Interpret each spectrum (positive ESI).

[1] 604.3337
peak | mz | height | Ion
1 | 279.1337 | 100 | C14H19N2O4+
2 | 215.1385 | 42 | C10H19N2O3+
3 | 187.1440 | 42 | C9H19N2O2+
4 | 229.1540 | 29 | C11H21N2O3+
5 | 120.0801 | 20 | 
6 | 86.0971 | 14 | C5H12N+
7 | 110.0717 | 14 | C5H8N3+
8 | 280.1369 | 12 | 
9 | 136.0759 | 12 | C8H10NO+
10 | 201.1219 | 10 | 
11 | 219.1491 | 10 | C13H19N2O+
12 | 244.1647 | 10 | C11H22N3O3+
13 | 217.1362 | 10 | 
14 | 200.1385 | 9 | C9H18N3O2+
15 | 70.0664 | 9 | 
16 | 229.1182 | 9 | C10H17N2O4+
17 | 230.1145 | 8 | 
18 | 419.2241 | 8 | 
19 | 159.0921 | 7 | C10H11N2+
20 | 129.1012 | 7 | C6H13N2O+
21 | 392.2199 | 7 | 
22 | 182.0817 | 6 | C9H12NO3+
What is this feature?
Best ion formula, uncertain: C30H46N5O8+. Estimated probability 0.56. RT 3.6 min.

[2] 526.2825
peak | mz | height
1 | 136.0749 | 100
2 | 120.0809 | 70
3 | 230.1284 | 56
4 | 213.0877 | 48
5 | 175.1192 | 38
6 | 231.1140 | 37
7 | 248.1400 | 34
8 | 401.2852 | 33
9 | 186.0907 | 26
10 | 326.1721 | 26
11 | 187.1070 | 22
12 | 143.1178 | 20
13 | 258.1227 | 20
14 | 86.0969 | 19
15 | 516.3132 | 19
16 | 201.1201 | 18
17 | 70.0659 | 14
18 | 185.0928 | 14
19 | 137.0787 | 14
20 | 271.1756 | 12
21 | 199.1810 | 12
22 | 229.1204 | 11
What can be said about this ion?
Fragments with one fitting formula: 143.1178 C7H15N2O+, 86.0969 C5H12N+. Possible markers: 86.0969 (leucine or isoleucine immonium). No confident formula. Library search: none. RT 3.7 min.

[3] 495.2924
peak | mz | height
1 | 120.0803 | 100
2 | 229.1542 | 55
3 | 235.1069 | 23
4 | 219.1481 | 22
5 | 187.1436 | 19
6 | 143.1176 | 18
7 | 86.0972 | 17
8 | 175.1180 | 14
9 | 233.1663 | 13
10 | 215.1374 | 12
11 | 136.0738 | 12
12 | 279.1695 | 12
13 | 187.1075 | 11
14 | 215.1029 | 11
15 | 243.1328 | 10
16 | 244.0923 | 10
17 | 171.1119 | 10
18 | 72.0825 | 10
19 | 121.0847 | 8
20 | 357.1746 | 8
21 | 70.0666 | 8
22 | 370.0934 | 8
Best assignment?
Fragments with one fitting formula: 143.1176 C7H15N2O+. No confident formula. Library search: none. RT 3.7 min.

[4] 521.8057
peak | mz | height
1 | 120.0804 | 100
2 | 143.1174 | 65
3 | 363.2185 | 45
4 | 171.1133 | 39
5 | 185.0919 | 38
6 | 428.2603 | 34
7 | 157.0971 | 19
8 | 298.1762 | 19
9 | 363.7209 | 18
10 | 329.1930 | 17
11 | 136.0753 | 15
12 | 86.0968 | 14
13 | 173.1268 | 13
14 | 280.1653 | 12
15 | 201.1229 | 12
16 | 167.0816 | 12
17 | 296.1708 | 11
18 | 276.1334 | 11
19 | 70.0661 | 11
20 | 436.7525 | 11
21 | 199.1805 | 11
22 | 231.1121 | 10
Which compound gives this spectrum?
Fragments with one fitting formula: 167.0816 C8H11N2O2+, 157.0971 C7H13N2O2+, 136.0753 C8H10NO+, 86.0968 C5H12N+. No confident formula. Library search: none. RT 3.6 min.

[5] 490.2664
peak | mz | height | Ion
1 | 120.0794 | 100 | 
2 | 173.1272 | 99 | C8H17N2O2+
3 | 187.1074 | 71 | C8H15N2O3+
4 | 201.1230 | 63 | C9H17N2O3+
5 | 86.0971 | 39 | C5H12N+
6 | 279.1682 | 34 | 
7 | 110.0717 | 31 | C5H8N3+
8 | 243.1349 | 26 | 
9 | 215.1040 | 26 | C12H13N3O+•
10 | 159.0920 | 26 | C10H11N2+
11 | 214.1185 | 24 | C9H16N3O3+
12 | 263.1386 | 23 | C14H19N2O3+
13 | 229.1549 | 23 | C11H21N2O3+
14 | 136.0764 | 22 | C8H10NO+
15 | 270.1457 | 21 | C14H22O5+•
16 | 129.1022 | 20 | C6H13N2O+
17 | 186.1208 | 20 | 
18 | 84.0447 | 20 | C4H6NO+
19 | 197.1307 | 20 | 
20 | 70.0671 | 19 | 
21 | 200.1419 | 19 | 
22 | 183.1137 | 18 | 
Annotation?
Likely formula C24H35N5O6 ([M+H]+, ion C24H36N5O6+). This scan alone may not settle the call. Estimated probability 0.76. RT 3.6 min.

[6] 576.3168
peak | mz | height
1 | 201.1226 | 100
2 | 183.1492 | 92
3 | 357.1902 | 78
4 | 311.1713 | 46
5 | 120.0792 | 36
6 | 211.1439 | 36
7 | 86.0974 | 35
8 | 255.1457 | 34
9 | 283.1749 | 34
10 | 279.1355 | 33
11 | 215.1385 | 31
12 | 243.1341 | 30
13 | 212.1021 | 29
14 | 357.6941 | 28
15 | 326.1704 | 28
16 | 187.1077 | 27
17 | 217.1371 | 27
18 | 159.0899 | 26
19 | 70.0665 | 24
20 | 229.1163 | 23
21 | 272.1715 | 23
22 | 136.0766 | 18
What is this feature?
No confident formula. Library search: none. RT 3.7 min.

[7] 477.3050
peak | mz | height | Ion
1 | 352.1028 | 100 | 
2 | 86.0971 | 41 | C5H12N+
3 | 263.1395 | 33 | C14H19N2O3+
4 | 120.0809 | 31 | 
5 | 199.1790 | 30 | 
6 | 221.1274 | 30 | C12H17N2O2+
7 | 215.1381 | 27 | C10H19N2O3+
8 | 322.0901 | 27 | 
9 | 284.1244 | 18 | C12H18N3O5+ loss of C11H24NNa
10 | 180.1012 | 15 | C10H14NO2+
11 | 185.1650 | 15 | C10H21N2O+
12 | 173.1274 | 15 | C8H17N2O2+
13 | 353.1074 | 14 | 
14 | 155.0798 | 14 | 
15 | 159.0912 | 14 | C10H11N2+
16 | 249.1272 | 13 | C18H17O+
17 | 201.1138 | 13 | C11H13N4+
18 | 227.1729 | 13 | C10H24N2NaO2+
19 | 70.0661 | 9 | 
20 | 136.0753 | 9 | C8H10NO+
21 | 262.1097 | 9 | 
22 | 166.0842 | 8 | C7H13NNaO2+
Which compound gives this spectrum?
Likely formula C23H42N4O5 ([M+Na]+, ion C23H42N4NaO5+). Another ion of the same compound would help confirm this. Estimated probability 0.87. RT 3.7 min.

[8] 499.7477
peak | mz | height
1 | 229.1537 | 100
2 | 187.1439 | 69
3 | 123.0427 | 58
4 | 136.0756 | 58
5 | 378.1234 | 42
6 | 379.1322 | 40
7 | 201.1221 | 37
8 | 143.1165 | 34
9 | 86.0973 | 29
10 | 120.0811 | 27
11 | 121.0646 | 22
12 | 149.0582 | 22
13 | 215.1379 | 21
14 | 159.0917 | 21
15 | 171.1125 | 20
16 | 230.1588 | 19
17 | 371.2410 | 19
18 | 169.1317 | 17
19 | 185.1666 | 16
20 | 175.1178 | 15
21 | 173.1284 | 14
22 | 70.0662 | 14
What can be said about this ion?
Fragments with one fitting formula: 173.1284 C8H17N2O2+, 171.1125 C8H15N2O2+, 159.0917 C10H11N2+, 136.0756 C8H10NO+, 121.0646 C8H9O+. Possible markers: 159.0917 (tryptophan immonium), 136.0756 (tyrosine immonium). No confident formula. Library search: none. RT 3.7 min.

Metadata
Source: Mus musculus
Instrument: impact
This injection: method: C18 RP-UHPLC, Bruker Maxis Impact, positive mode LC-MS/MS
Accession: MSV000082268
